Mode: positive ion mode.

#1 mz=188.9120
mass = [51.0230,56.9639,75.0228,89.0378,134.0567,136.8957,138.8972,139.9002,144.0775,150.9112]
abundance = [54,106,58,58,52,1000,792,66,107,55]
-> Reads as inorganic or metal-containing ion. (p = 0.80). RT 5.5 min.

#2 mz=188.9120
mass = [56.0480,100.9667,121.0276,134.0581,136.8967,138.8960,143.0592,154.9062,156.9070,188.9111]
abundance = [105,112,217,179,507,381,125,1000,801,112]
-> Reads as inorganic or metal-containing ion. (p = 0.80). RT 6.3 min.

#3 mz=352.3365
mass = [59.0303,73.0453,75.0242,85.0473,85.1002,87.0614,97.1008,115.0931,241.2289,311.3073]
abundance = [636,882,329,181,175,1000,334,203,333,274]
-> Fragments with one fitting formula: 97.1008 C7H13+, 85.1002 C6H13+. No confident formula. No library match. RT 6.4 min.

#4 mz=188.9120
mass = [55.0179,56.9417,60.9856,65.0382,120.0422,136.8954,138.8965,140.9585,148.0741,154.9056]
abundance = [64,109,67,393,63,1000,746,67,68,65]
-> Reads as inorganic or metal-containing ion. (p = 0.80). RT 6.9 min.

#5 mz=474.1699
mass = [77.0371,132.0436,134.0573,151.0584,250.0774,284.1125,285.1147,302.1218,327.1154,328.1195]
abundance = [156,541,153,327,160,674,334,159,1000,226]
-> Likely formula C20H23N7O7 ([M+H]+, ion C20H24N7O7+). (p = 1.00). RT 7.2 min.
Chance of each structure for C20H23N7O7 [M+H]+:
Folinic acid, Nc1nc(=O)c2c([nH]1)NCC(CNc1ccc(C(=O)NC(CCC(=O)O)C(=O)O)cc1)N2C=O (0.30)
CN1C(=O)c2nc(N)nc(=O)n2CC1CNc1ccc(C(=O)NC(CCC(=O)O)C(=O)O)cc1 (0.21)
10-Formyltetrahydrofolate, Nc1nc2c(c(=O)[nH]1)NC(CN(C=O)c1ccc(C(=O)NC(CCC(=O)O)C(=O)O)cc1)CN2 (0.06)
Nc1nc(O)c2c(n1)NC(CNc1ccc(C(=O)NC(CCC(=O)O)C(=O)O)cc1)CN2C=O (0.05)
NC1NC(=O)C2C(=NCC3CN(c4ccc(C(=O)NC(CCC(=O)O)C(=O)O)cc4)C(=O)N32)N1 (0.04)
other (0.34)
Peak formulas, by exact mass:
m/z 77.0371 C6H5+
m/z 132.0436 C8H6NO+
m/z 151.0584 C5H11O5+
m/z 284.1125 C14H14N5O2+ loss of C6H10N2O5

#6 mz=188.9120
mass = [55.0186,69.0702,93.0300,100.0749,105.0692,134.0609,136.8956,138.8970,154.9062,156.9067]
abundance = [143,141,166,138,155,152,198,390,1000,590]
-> Reads as inorganic or metal-containing ion. This scan alone may not settle the call. (p = 0.78). RT 7.5 min.

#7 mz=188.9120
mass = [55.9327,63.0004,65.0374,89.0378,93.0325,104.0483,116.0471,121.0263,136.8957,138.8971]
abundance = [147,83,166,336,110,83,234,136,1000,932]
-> Reads as inorganic or metal-containing ion. This scan alone may not settle the call. (p = 0.78). RT 8.6 min.

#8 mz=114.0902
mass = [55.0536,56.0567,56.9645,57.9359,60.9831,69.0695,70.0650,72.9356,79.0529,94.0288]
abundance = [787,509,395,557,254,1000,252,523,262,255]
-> Composition C6H12NO+; not identified further. Much of the strong signal is not assigned to this ion. RT 8.6 min.

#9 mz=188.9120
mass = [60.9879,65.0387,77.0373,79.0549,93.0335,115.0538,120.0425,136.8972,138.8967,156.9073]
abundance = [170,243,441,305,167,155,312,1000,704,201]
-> Reads as inorganic or metal-containing ion. This scan alone may not settle the call. (p = 0.77). RT 9.2 min.

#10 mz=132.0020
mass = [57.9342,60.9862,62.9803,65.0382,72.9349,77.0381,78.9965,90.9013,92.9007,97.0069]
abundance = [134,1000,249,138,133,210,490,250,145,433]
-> No confident formula. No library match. RT 9.4 min.

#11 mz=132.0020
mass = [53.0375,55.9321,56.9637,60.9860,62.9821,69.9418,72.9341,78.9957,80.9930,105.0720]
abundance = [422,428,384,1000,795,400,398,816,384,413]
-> No confident formula. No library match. RT 9.9 min.

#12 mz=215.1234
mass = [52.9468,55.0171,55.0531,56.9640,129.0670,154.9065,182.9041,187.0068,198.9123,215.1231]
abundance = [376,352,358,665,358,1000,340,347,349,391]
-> No confident formula. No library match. RT 10.5 min.

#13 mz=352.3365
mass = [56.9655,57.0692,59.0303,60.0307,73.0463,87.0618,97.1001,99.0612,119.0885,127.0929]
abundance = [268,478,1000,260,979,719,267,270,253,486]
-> Fragments with one fitting formula: 97.1001 C7H13+, 57.0692 C4H9+. No confident formula. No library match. RT 11.1 min.

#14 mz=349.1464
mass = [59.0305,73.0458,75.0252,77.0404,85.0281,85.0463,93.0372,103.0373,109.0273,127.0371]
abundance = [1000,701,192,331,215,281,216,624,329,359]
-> Best ion formula, uncertain: C15H25O9+. This scan alone may not settle the call. Much of the strong signal is not assigned to this ion. RT 11.2 min.

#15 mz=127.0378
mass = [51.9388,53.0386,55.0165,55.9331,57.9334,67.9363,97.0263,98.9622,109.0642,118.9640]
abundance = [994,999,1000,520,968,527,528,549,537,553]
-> Composition C6H7O3+; not identified further. Much of the strong signal is not assigned to this ion. RT 11.3 min.

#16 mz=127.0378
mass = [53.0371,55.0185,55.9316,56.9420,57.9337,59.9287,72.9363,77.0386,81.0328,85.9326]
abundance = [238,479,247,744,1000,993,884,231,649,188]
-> Best ion formula, uncertain: C6H7O3+. Much of the strong signal is not assigned to this ion. RT 12.1 min.

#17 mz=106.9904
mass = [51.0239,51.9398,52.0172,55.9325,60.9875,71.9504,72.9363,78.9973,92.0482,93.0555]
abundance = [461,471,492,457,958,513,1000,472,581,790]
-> No confident formula. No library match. RT 12.5 min.

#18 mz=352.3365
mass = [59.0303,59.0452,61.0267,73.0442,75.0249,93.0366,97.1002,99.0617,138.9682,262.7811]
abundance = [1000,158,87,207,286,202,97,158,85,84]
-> Fragments with one fitting formula: 97.1002 C7H13+. No confident formula. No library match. RT 12.8 min.

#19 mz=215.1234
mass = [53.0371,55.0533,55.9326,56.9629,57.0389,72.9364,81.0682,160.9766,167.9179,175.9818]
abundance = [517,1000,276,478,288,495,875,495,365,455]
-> No confident formula. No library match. RT 13.9 min.

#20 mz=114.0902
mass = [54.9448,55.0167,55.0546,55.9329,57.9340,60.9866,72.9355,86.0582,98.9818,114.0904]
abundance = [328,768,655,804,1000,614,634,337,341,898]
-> Likely formula C6H11NO ([M+H]+, ion C6H12NO+). Much of the strong signal is not assigned to this ion. RT 13.9 min.

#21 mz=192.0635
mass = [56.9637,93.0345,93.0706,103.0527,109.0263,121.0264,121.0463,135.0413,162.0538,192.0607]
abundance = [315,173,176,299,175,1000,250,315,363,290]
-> Composition C10H10NO3+; not identified further. This scan alone may not settle the call. RT 14.0 min.

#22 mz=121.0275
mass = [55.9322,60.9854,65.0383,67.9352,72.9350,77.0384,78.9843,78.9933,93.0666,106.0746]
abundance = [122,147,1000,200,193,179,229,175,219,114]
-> Likely formula C7H4O2 ([M+H]+, ion C7H5O2+). Much of the strong signal is not assigned to this ion. RT 14.2 min.

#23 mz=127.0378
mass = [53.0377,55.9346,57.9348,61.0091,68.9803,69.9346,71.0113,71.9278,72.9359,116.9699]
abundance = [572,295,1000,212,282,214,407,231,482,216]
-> Best ion formula, uncertain: C6H7O3+. Much of the strong signal is not assigned to this ion. RT 15.3 min.

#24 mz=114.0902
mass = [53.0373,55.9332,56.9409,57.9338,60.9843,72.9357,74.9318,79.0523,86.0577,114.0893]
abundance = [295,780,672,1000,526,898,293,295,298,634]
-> Reads as inorganic or metal-containing ion. (p = 0.80). RT 15.8 min.

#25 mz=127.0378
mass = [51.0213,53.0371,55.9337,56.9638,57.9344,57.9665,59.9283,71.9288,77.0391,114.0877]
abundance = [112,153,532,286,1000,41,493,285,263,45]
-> Reads as inorganic or metal-containing ion. (p = 0.80). RT 16.9 min.

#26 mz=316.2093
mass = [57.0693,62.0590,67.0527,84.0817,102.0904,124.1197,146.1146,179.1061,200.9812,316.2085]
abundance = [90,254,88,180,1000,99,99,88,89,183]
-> [M+H]+ of C16H29NO5; best candidate, uncertain: COC(=O)CCC(=O)OCCN1C(C)(C)CC(O)CC1(C)C. (p = 0.57). RT 19.2 min.
Chance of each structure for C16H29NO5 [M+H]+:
COC(=O)CCC(=O)OCCN1C(C)(C)CC(O)CC1(C)C (0.57)
other (0.43)
Peak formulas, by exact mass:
m/z 57.0693 C4H9+
m/z 62.0590 C2H8NO+
m/z 67.0527 C5H7+
m/z 102.0904 C5H12NO+
m/z 316.2085 precursor

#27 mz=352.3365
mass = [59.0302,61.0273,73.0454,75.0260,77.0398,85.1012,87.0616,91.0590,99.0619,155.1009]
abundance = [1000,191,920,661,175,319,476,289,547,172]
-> Fragments with one fitting formula: 85.1012 C6H13+, 61.0273 C2H5O2+. No confident formula. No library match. RT 19.5 min.

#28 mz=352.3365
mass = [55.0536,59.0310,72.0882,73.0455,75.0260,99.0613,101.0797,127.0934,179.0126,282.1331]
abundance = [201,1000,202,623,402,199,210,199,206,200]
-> Fragments with one fitting formula: 55.0536 C4H7+. No confident formula. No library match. RT 21.2 min.

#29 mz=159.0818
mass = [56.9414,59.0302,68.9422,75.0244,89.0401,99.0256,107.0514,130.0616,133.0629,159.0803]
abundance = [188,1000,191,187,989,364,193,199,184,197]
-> No confident formula. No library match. RT 21.7 min.

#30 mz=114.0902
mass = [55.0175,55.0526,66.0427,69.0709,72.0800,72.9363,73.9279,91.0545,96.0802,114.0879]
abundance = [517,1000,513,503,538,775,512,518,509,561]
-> Precursor loses H2O to 96.0802, C2H2O to 72.0800, C3H9N to 55.0175. Fragments with one fitting formula: 96.0802 C6H10N+, 72.0800 C4H10N+, 55.0175 C3H3O+. No confident formula. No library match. RT 21.9 min.

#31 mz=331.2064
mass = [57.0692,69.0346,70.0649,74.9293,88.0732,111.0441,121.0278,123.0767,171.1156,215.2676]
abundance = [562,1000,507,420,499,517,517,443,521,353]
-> Fragments with one fitting formula: 171.1156 C13H15+, 111.0441 C6H7O2+, 70.0649 C4H8N+, 57.0692 C4H9+. Often a marker: 70.0649 (proline immonium); isomers are possible. No confident formula. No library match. RT 22.5 min.

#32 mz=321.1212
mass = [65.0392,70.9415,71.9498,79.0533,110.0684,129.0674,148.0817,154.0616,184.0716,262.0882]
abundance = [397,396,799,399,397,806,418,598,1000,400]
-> Fragments with one fitting formula: 79.0533 C6H7+. No confident formula. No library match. RT 23.7 min.

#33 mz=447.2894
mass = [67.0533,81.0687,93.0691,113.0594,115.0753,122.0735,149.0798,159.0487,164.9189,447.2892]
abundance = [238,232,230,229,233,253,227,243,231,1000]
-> Fragments with one fitting formula: 115.0753 C6H11O2+, 113.0594 C6H9O2+, 93.0691 C7H9+, 81.0687 C6H9+, 67.0533 C5H7+. No confident formula. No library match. RT 24.5 min.

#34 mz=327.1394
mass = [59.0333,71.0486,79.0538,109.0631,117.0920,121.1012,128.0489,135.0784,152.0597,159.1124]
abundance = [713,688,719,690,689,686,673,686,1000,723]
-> Fragments with one fitting formula: 121.1012 C9H13+, 79.0538 C6H7+. No confident formula. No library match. RT 25.0 min.

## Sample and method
Organism: Brachypodium distachyon and Pseudomonas fluorescens
MS platform: 6520 Quadrupole Time-of-Flight LC/MS
Material: plant growth solution
Strain: Bd21 and SBW25
Title: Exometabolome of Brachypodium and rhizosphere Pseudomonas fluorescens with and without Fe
